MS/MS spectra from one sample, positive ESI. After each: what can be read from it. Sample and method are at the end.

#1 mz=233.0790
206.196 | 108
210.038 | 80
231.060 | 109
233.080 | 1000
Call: Best ion formula, uncertain: C11H14NaO4+. This scan alone may not settle the call. Elutes at 354 s.

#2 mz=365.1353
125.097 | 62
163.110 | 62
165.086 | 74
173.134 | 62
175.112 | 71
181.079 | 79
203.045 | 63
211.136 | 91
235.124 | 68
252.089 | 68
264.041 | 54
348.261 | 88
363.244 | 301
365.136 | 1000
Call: Best ion formula, uncertain: C20H22NaO5+. This ion alone may not settle the call. Elutes at 355 s.

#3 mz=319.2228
107.080 | 7
205.118 | 9 C11H18NaO2+ (loss of C7H14O)
229.200 | 7
237.209 | 9
239.232 | 8
273.140 | 14
287.220 | 8
293.155 | 8
295.189 | 6
301.214 | 161 C18H30NaO2+ (loss of H2O)
302.221 | 10
317.183 | 9
317.210 | 19
319.222 | 1000 C18H32NaO3+ (precursor)
Call: C18H32NaO3+; most likely C18H32O3 as [M+Na]+. No structure assigned. This scan alone may not settle the call. (p = 0.72). Elutes at 356 s.

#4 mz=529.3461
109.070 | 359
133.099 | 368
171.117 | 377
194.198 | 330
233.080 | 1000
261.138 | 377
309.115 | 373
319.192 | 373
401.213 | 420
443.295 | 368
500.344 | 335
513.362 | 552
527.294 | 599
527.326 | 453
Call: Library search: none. Formula: undetermined. Low-mass fragments fit 171.117 C13H15+. Elutes at 356 s.

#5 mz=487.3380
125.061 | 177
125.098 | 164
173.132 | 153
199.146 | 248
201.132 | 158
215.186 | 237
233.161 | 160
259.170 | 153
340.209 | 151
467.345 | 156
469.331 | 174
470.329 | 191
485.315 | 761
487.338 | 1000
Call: Best ion formula, uncertain: C30H47O5+. This scan alone may not settle the call. Some main peaks are unassigned, so the spectrum may be mixed. Elutes at 357 s.

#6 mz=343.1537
105.033 | 146 C7H5O+
163.075 | 1000 C10H11O2+ (loss of C10H12O3)
164.078 | 117
Call: [M+H]+ of C20H22O5; best candidate, uncertain: Di(propylene glycol) dibenzoate, CC(COCC(C)OC(=O)c1ccccc1)OC(=O)c1ccccc1. (p = 0.61). Elutes at 359 s.
Chance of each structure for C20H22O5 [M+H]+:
61% Di(propylene glycol) dibenzoate, CC(COCC(C)OC(=O)c1ccccc1)OC(=O)c1ccccc1
11% 2-(2-benzoyloxypropoxy)propyl benzoate, CC(COC(=O)c1ccccc1)OCC(C)OC(=O)c1ccccc1
10% 3-(3-benzoyloxypropoxy)propyl benzoate, O=C(OCCCOCCCOC(=O)c1ccccc1)c1ccccc1
9% 2-(1-benzoyloxypropan-2-yloxy)propyl benzoate, CC(COC(=O)c1ccccc1)OC(C)COC(=O)c1ccccc1
9% none of these

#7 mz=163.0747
105.033 | 293 C7H5O+ (loss of C3H6O)
105.895 | 44
163.075 | 1000 C10H11O2+ (precursor)
Call: Composition C10H11O2+; not identified further. This scan alone may not settle the call. (p = 0.91). Elutes at 360 s.
Chance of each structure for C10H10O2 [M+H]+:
12% Allyl benzoate, C=CCOC(=O)c1ccccc1
9% Benzoylacetone, CC(=O)CC(=O)c1ccccc1
8% 1-hexa-1,3,5-triynoxybutan-2-ol, C#CC#CC#COCC(O)CC
6% 1-(7-methoxycyclohepta-1,3,4,6-tetraen-1-yl)ethanone, COC1=CC=C=CC=C1C(C)=O
4% 3-methyl-2,4-benzodioxepine, CC1OC=c2ccccc2=CO1
61% none of these

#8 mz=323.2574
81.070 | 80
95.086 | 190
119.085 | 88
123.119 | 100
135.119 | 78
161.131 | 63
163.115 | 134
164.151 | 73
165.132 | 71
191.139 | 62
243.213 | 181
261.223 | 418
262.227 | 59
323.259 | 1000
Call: Composition C20H35O3+; not identified further. Elutes at 360 s.

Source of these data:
MS platform: maXis
Sample: run type: blank
Study: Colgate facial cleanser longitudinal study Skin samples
Tags: Facial cleanser, skin, temporal
